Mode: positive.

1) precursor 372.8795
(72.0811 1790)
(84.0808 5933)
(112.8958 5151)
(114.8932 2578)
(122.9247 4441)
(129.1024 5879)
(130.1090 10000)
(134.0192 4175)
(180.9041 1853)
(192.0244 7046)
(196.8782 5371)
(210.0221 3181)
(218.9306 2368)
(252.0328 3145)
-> Reads as inorganic or metal-containing ion. This scan alone may not settle the call. Estimated probability 0.78. Observed at 0.2 min.

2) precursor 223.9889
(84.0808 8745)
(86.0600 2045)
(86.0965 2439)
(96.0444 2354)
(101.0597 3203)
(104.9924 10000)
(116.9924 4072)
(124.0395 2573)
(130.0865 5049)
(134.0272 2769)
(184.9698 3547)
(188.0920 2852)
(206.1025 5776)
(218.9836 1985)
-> Reads as inorganic or metal-containing ion. This scan alone may not settle the call. Estimated probability 0.78. Observed at 0.3 min.

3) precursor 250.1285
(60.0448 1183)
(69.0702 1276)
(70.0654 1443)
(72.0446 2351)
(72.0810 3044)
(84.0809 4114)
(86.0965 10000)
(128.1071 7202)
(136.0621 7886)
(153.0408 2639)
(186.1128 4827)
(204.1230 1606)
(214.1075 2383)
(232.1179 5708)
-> Ion C10H20NO6+, likely [M+H]+ of C10H19NO6; structure open. Estimated probability 0.77. Observed at 0.3 min.
Assigned peaks: m/z 232.1179 C10H18NO5+ loss of H2O; m/z 214.1075 C10H16NO4+ loss of 2 H2O; m/z 204.1230 C9H18NO4+ loss of CH2O2; m/z 186.1128 C9H16NO3+ loss of CH2O2 + H2O; m/z 128.1071 C7H14NO+; m/z 86.0965 C5H12N+; m/z 84.0809 C5H10N+; m/z 72.0810 C4H10N+; m/z 72.0446 C3H6NO+; m/z 70.0654 C4H8N+; m/z 69.0702 C5H9+; m/z 60.0448 C2H6NO+

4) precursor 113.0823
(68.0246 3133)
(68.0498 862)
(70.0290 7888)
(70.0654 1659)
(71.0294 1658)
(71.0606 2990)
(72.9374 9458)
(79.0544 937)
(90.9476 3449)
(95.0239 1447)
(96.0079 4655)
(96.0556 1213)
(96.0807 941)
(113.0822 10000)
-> Ion C4H9N4+, likely [M+H]+ of C4H8N4; structure open. Observed at 0.3 min.

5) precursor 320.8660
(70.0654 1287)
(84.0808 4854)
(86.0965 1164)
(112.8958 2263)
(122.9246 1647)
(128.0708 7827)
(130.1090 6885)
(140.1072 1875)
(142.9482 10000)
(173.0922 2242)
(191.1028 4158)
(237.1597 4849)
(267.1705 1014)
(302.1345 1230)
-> Reads as inorganic or metal-containing ion. This scan alone may not settle the call. Estimated probability 0.78. Observed at 0.3 min.

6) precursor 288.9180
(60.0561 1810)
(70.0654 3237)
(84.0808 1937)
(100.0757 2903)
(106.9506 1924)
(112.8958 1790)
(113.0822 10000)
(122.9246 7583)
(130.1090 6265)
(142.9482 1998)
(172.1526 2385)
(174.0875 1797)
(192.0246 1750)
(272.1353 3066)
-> Reads as inorganic or metal-containing ion. This scan alone may not settle the call. Estimated probability 0.69. Observed at 0.2 min.

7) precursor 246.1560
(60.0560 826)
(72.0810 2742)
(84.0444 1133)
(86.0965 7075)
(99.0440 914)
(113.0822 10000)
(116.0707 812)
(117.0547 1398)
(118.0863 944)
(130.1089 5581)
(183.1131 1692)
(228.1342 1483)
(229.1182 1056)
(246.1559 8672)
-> Best ion formula, uncertain: C9H20N5O3+. This spectrum alone may not be enough to confirm it. Estimated probability 0.80. Observed at 0.3 min.
Assigned peaks: m/z 246.1559 precursor; m/z 118.0863 C5H12NO2+; m/z 117.0547 C5H9O3+; m/z 116.0707 C5H10NO2+; m/z 113.0822 C4H9N4+; m/z 99.0440 C5H7O2+; m/z 86.0965 C5H12N+; m/z 84.0444 C4H6NO+; m/z 72.0810 C4H10N+

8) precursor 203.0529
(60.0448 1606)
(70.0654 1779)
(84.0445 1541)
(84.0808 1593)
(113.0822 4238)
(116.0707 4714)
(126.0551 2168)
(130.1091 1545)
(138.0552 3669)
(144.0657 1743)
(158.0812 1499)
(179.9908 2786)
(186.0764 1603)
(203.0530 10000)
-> Low-mass fragments fit 138.0552 C7H8NO2+, 126.0551 C6H8NO2+, 84.0445 C4H6NO+, 60.0448 C2H6NO+. Often a marker: 84.0445 (glutamate or glutamine fragment); isomers are possible. Observed at 0.3 min.

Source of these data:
Sample origin: Homo sapiens
MS platform: Q Exactive
Clinical group: schizophrenia
Method: positive mode, Q Exactive
Material: stool
Data set: Schizophrenia and aging study
